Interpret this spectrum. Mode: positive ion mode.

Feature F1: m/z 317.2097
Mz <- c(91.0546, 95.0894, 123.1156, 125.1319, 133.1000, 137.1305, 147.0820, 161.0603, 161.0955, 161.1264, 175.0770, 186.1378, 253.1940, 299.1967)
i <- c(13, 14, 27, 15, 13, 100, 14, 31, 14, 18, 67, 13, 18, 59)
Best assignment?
Neutral losses: CH2O2 + H2O to 253.1940. Fragment formulas: 253.1940 C19H25+, 125.1319 C9H17+, 123.1156 C9H15+. C20H29O3+; most likely C20H28O3 as [M+H]+. No structure assigned. Elutes at 5.4 min.

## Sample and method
Organism or sample type: Euphorbia abdelkuri
Acquired on: maXis
Method: LC-MS/MS reverse phase C18, ESI positive, qTOF maXis II
Extract: ethyl acetate then acetonitrile
Setting: botanical garden greenhouse
Material: whole plant, pooled specimens
Study: Metabolomic profiles of 43 Euphorbia species
Accession: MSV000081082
